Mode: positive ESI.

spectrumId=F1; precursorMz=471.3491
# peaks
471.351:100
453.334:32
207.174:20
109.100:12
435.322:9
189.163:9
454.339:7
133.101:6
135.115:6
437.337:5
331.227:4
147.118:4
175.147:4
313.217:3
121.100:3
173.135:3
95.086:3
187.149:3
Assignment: The ion is C30H47O4+. Retention time: 211 s.

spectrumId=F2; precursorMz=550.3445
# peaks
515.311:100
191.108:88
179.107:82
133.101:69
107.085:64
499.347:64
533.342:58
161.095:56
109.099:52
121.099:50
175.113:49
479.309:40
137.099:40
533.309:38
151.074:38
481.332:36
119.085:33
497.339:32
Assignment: Low-mass fragments fit 107.085 C8H11+. No confident formula. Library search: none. Retention time: 216 s.

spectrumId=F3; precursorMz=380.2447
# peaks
345.206:100 C21H29O4+ loss of H2O + NH3
207.066:26 C11H11O4+ loss of C10H23NO
313.179:20 C20H25O3+ loss of CH9NO2
346.209:17
175.039:16 C10H7O3+
285.185:16 C19H25O2+ loss of C2H9NO3
137.132:12
317.211:12 C20H29O3+ loss of CH5NO2
221.080:11 C12H13O4+ loss of C9H21NO
327.196:8 C21H27O3+ loss of 2 H2O + NH3
295.169:4 C20H23O2+ loss of CH11NO3
267.175:4 C19H23O+ loss of C2H11NO4
189.055:4 C11H9O3+ loss of C10H25NO2
314.183:4
209.081:3
161.059:3
286.187:3
125.133:2
Assignment: C21H34NO5+; most likely C21H30O5 as [M+NH4]+. No structure assigned. Retention time: 217 s.
Ranked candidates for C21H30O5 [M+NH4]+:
- COC(=O)C(C)=C1C(=O)C(O)C2C3(C)CCCC(C)(C)C3CCC23OC13 (0.13)
- C=C(C(=O)OC)C1=CC2(O)CCC3C(C)(C)CCCC3(C)C2C(O)C1=O (0.04)
- COC(=O)C1C2=CC(=O)OC2(O)CC2C1CCC1C(C)(C)CCCC21C (in silico) (0.03)
- COC(=O)C1c2ccoc2CC2C1C(O)C(O)C1C(C)(C)CCCC21C (0.03)
- none of these (0.77)

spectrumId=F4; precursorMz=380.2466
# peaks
345.208:100 C21H29O4+ loss of H2O + NH3
207.066:24 C11H11O4+ loss of C10H23NO
313.181:18 C20H25O3+ loss of CH9NO2
175.040:18 C10H7O3+
285.185:15 C19H25O2+ loss of C2H9NO3
346.210:14
137.133:13 C10H17+
221.080:11 C12H13O4+ loss of C9H21NO
317.211:10 C20H29O3+ loss of CH5NO2
327.196:7 C21H27O3+ loss of 2 H2O + NH3
189.054:6 C11H9O3+ loss of C10H25NO2
267.175:5 C19H23O+ loss of C2H11NO4
295.169:4 C20H23O2+ loss of CH11NO3
209.080:4
161.060:4
314.183:3
208.068:3
125.132:2
Assignment: C21H34NO5+; most likely C21H30O5 as [M+NH4]+. No structure assigned. Retention time: 224 s.
Ranked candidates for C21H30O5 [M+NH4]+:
- COC(=O)C(C)=C1C(=O)C(O)C2C3(C)CCCC(C)(C)C3CCC23OC13 (0.13)
- C=C(C(=O)OC)C1=CC2(O)CCC3C(C)(C)CCCC3(C)C2C(O)C1=O (0.04)
- COC(=O)C1C2=CC(=O)OC2(O)CC2C1CCC1C(C)(C)CCCC21C (in silico) (0.03)
- COC(=O)C1c2ccoc2CC2C1C(O)C(O)C1C(C)(C)CCCC21C (0.03)
- none of these (0.77)

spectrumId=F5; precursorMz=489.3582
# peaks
489.357:100 precursor
439.357:52
471.349:51 C30H47O4+ loss of H2O
455.353:35
189.164:28 C14H21+
207.174:21 C14H23O+
453.337:19 C30H45O3+ loss of 2 H2O
472.348:14
147.117:12
473.336:11
455.316:11 C29H43O4+ loss of CH6O
135.118:10
121.101:10
435.320:9
109.100:9
173.131:8
437.342:8
161.132:8
Assignment: C30H49O5+; most likely C30H48O5 as [M+H]+. No structure assigned. Retention time: 220 s.

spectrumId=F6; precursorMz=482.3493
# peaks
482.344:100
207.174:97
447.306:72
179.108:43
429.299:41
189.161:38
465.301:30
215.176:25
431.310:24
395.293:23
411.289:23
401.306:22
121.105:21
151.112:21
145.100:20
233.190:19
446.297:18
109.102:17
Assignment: Low-mass fragments fit 109.102 C8H13+. No confident formula. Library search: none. Retention time: 224 s.

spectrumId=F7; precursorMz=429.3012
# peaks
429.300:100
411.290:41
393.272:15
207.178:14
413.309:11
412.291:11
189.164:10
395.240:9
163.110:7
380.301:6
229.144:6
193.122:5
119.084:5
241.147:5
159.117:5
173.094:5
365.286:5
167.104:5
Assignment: Tentative composition C27H41O4+. Retention time: 224 s.

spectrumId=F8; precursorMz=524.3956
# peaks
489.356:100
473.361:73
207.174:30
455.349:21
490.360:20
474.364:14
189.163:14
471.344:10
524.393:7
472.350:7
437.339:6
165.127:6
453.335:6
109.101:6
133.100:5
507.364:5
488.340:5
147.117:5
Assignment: Tentative composition C30H54NO6+. This ion alone may not settle the call. Retention time: 210 s.

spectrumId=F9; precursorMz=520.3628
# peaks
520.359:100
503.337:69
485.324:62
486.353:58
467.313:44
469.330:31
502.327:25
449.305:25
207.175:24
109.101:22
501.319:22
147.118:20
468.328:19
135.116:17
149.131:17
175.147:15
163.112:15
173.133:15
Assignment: Mass differences fit NH3 to 503.337. Low-mass fragments fit 173.133 C13H17+. Ranked ion formulas (unconfirmed): C25H50N3O8+ (80% of fragment height). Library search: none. Retention time: 225 s.

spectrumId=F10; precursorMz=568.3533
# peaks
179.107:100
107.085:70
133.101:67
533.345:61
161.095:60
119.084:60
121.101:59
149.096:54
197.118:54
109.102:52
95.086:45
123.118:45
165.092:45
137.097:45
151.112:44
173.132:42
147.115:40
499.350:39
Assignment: Low-mass fragments fit 109.102 C8H13+, 95.086 C7H11+. No confident formula. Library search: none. Retention time: 215 s.

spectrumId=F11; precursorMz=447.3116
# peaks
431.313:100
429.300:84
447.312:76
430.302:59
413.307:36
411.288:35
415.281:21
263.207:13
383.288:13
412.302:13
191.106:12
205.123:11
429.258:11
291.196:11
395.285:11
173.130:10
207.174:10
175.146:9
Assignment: Tentative composition C27H43O5+. A better scan would help confirm this. Retention time: 212 s.

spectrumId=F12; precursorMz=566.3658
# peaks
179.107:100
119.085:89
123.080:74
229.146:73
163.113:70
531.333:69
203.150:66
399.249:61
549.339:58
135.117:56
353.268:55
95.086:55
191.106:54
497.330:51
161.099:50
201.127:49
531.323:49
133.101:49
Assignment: Mass differences fit NH3 to 549.339. Low-mass fragments fit 163.113 C11H15O+, 119.085 C9H11+, 95.086 C7H11+. No confident formula. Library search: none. Retention time: 222 s.

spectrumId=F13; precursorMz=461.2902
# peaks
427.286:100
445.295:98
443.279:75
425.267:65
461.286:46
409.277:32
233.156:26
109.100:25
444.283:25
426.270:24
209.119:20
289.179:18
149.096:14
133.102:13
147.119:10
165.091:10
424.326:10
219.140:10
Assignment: Tentative composition C27H41O6+. Retention time: 214 s.

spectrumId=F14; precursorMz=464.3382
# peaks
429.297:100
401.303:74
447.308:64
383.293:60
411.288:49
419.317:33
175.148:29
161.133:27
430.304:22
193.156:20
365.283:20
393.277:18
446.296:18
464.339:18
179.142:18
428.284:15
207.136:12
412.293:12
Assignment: Tentative composition C27H46NO5+. This ion alone may not settle the call. Retention time: 213 s.

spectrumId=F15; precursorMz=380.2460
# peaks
345.209:100 C21H29O4+ loss of H2O + NH3
207.066:19 C11H11O4+ loss of C10H23NO
346.210:15
313.180:15 C20H25O3+ loss of CH9NO2
175.040:9 C10H7O3+
285.185:9 C19H25O2+ loss of C2H9NO3
221.081:9 C12H13O4+ loss of C9H21NO
317.212:8 C20H29O3+ loss of CH5NO2
137.133:7 C10H17+
327.196:5 C21H27O3+ loss of 2 H2O + NH3
189.055:3
295.170:3
267.174:3
314.184:3
209.080:2
380.243:2 precursor
161.060:2
286.188:2
Assignment: C21H34NO5+; most likely C21H30O5 as [M+NH4]+. No structure assigned. Retention time: 219 s.
Ranked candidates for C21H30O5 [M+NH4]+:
- COC(=O)C(C)=C1C(=O)C(O)C2C3(C)CCCC(C)(C)C3CCC23OC13 (0.13)
- C=C(C(=O)OC)C1=CC2(O)CCC3C(C)(C)CCCC3(C)C2C(O)C1=O (0.04)
- COC(=O)C1C2=CC(=O)OC2(O)CC2C1CCC1C(C)(C)CCCC21C (in silico) (0.03)
- COC(=O)C1c2ccoc2CC2C1C(O)C(O)C1C(C)(C)CCCC21C (0.03)
- none of these (0.77)

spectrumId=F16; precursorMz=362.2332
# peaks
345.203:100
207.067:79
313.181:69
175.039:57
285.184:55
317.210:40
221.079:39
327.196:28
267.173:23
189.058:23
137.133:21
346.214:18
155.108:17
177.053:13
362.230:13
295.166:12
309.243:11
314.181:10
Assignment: Tentative composition C21H32NO4+. Retention time: 221 s.

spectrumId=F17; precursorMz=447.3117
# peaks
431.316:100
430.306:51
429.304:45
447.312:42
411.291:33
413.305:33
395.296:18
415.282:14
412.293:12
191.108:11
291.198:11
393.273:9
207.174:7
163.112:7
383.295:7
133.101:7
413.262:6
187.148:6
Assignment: The ion is C27H43O5+. Retention time: 216 s.

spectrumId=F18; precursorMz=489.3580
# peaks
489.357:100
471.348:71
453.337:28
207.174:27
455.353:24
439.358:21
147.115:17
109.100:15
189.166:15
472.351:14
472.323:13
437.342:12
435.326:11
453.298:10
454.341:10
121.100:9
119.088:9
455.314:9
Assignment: C30H49O5+; most likely C30H48O5 as [M+H]+. No structure assigned. Retention time: 222 s.

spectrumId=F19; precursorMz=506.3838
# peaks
471.346:100 C30H47O4+ loss of H2O + NH3
453.337:69 C30H45O3+ loss of 2 H2O + NH3
489.354:51
207.174:25 C14H23O+
435.325:18 C30H43O2+ loss of H9NO3
472.348:16
454.343:14
189.163:12
470.338:12 C30H46O4+•
109.100:11
488.349:11 C30H48O5+•
490.330:7
161.132:7
487.337:7
490.358:7
121.101:6
107.085:6 C8H11+
472.309:5
Assignment: Tentative composition C30H52NO5+. Retention time: 226 s.

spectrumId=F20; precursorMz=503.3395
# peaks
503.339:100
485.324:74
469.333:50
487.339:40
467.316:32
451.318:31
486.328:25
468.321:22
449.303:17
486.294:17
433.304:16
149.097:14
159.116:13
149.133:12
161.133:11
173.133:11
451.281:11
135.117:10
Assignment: Tentative composition C30H47O6+. A better scan would help confirm this. Retention time: 220 s.

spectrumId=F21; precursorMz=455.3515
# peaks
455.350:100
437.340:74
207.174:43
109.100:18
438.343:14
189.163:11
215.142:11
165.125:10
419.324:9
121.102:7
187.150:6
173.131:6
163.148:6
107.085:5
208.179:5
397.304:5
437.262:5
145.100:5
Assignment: Mass differences fit H2O to 437.340. Ranked ion formulas (unconfirmed): C28H48NaO3+ (76% of fragment height). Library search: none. Retention time: 210 s.

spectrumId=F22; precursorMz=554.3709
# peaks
169.122:100
147.117:88
121.101:77
109.101:76 C8H13+
145.102:56 C11H13+
165.127:56 C11H17O+
107.085:45
159.117:44
95.085:43 C7H11+
163.111:43
209.118:40 C12H17O3+
135.116:40
125.096:39 C8H13O+
175.148:39
133.101:38
207.174:38 C14H23O+
161.132:37
149.134:37
Assignment: Tentative composition C30H52NO8+. This ion alone may not settle the call. Retention time: 218 s.

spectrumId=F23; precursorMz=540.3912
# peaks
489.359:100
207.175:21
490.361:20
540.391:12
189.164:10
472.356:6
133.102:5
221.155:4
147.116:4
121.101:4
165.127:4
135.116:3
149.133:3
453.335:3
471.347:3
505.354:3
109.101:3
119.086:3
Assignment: C30H54NO7+; most likely C30H50O7 as [M+NH4]+. No structure assigned. Retention time: 215 s.

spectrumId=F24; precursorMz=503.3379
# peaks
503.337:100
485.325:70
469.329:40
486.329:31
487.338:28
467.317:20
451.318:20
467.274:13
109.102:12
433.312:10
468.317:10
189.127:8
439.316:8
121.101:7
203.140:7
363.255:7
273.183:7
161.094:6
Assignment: Tentative composition C30H47O6+. A better scan would help confirm this. Retention time: 209 s.

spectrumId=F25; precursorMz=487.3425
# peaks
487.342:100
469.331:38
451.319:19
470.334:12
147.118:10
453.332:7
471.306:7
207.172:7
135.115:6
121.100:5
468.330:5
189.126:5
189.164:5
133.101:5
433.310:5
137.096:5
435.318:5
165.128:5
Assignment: The ion is C30H47O5+. Retention time: 213 s.

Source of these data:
Source given for the study: eudicotyledons
MS platform: Maxis II q-TOF
Study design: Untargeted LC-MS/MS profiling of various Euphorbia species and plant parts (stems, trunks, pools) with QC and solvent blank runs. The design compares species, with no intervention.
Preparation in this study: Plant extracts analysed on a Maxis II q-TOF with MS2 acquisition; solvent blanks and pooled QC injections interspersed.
Project: Various plant parts
MassIVE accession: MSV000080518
